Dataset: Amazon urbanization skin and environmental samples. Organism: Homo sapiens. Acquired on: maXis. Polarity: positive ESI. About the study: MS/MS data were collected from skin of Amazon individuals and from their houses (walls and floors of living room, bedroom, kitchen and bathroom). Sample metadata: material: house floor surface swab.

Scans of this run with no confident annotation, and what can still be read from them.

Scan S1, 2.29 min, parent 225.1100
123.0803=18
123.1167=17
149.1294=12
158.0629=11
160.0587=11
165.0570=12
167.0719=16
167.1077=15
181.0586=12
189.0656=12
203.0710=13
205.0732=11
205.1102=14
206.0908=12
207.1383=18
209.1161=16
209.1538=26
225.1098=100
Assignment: Best ion formula, uncertain: C10H18NaO4+. The call may need more than this one scan.

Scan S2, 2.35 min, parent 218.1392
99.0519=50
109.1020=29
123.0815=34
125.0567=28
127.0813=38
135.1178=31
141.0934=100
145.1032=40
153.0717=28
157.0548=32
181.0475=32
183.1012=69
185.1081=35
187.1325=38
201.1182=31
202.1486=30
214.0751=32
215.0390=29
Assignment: Best ion formula, uncertain: C10H20NO4+. Some main peaks are unassigned, so the spectrum may be mixed.

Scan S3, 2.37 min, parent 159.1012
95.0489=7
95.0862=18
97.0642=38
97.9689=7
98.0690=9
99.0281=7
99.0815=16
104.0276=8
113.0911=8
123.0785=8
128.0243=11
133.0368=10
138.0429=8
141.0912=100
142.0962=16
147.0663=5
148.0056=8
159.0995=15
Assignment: Likely formula C8H14O3 ([M+H]+, ion C8H15O3+). This scan alone may not settle the call.
Peak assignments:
  95.0489 = C6H7O+ (loss of C2H8O2)
  95.0862 = C7H11+ (loss of CH2O2 + H2O)
  97.0642 = C6H9O+ (loss of C2H6O2)
  99.0815 = C6H11O+ (loss of C2H4O2)
  141.0912 = C8H13O2+ (loss of H2O)

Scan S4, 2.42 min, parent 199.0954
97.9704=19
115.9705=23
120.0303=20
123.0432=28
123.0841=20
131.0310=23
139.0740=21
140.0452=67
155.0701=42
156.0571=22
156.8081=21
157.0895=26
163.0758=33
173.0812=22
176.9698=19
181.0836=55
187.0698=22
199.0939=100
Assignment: Mass differences fit H2O to 181.0836, C2H4O2 to 139.0740. Formula: undetermined. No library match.

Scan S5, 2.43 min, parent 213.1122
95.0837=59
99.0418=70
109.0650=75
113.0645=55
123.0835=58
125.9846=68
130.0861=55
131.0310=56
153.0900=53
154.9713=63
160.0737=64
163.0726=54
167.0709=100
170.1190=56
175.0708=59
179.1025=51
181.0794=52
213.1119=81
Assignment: Best ion formula, uncertain: C11H17O4+. Some main peaks are unassigned, so the spectrum may be mixed.

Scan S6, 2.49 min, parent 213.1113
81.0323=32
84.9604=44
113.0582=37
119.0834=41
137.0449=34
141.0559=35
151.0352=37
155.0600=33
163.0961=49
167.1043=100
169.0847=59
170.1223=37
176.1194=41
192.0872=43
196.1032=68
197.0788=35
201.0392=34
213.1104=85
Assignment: Best ion formula, uncertain: C11H17O4+. This scan alone may not settle the call. Some main peaks are unassigned, so the spectrum may be mixed.

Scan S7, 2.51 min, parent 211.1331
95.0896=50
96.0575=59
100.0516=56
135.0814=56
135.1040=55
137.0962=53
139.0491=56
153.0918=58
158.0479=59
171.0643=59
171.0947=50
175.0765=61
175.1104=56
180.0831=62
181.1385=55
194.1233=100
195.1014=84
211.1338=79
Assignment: Best ion formula, uncertain: C12H19O3+. Some main peaks are unassigned, so the spectrum may be mixed.

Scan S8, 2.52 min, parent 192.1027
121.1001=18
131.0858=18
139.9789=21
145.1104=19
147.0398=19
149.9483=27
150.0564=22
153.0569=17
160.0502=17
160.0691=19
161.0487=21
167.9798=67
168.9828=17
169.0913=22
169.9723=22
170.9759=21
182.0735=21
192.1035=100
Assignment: Mass differences fit C3H6 to 150.0564. Low-mass fragments fit 131.0858 C10H11+. Formula: undetermined. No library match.

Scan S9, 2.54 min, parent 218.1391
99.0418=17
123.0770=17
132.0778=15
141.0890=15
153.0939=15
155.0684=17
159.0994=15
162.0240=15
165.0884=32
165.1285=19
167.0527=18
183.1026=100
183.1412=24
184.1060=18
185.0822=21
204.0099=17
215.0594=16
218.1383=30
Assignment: Ion formula C10H20NO4+; adduct and structure open. Some main peaks are unassigned, so the spectrum may be mixed.

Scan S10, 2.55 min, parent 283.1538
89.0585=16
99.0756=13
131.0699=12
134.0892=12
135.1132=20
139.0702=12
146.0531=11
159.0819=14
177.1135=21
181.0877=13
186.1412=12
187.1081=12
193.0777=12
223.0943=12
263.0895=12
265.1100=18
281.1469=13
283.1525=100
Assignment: Best ion formula, uncertain: C15H23O5+. This scan alone may not settle the call. Some main peaks are unassigned, so the spectrum may be mixed.

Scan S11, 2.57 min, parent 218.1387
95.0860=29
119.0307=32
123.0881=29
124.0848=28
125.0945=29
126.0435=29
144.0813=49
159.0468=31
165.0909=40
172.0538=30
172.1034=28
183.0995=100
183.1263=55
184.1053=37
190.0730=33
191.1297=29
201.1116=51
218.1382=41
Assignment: Best ion formula, uncertain: C10H20NO4+.

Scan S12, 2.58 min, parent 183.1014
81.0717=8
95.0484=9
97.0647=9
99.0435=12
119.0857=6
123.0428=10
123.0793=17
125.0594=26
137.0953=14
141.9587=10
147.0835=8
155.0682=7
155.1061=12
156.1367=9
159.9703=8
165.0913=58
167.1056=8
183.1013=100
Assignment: Likely formula C10H14O3 ([M+H]+, ion C10H15O3+).
Peak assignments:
  95.0484 = C6H7O+ (loss of C4H8O2)
  97.0647 = C6H9O+ (loss of C4H6O2)
  99.0435 = C5H7O2+ (loss of C5H8O)
  119.0857 = C9H11+ (loss of CH2O2 + H2O)
  123.0793 = C8H11O+ (loss of C2H4O2)
  125.0594 = C7H9O2+ (loss of C3H6O)
  137.0953 = C9H13O+ (loss of CH2O2)
  155.1061 = C9H15O2+ (loss of CO)
  165.0913 = C10H13O2+ (loss of H2O)
  183.1013 = C10H15O3+ precursor

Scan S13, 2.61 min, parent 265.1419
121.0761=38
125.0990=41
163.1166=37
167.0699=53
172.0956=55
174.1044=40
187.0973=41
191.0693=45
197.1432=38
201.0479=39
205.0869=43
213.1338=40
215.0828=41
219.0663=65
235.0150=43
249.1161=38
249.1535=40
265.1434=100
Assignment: Best ion formula, uncertain: C15H21O4+. This scan alone may not settle the call. Some main peaks are unassigned, so the spectrum may be mixed.

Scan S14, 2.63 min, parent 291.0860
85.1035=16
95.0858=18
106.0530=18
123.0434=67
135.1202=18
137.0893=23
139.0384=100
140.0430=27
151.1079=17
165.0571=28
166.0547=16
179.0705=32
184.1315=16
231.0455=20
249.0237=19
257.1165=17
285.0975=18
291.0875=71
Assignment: Likely formula C15H14O6 ([M+H]+, ion C15H15O6+). Some main peaks are unassigned, so the spectrum may be mixed.

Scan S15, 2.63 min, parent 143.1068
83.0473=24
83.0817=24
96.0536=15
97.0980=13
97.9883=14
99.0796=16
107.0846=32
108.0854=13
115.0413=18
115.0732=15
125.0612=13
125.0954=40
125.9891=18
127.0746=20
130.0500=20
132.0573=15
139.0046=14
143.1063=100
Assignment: Ion formula C8H15O2+; adduct and structure open.
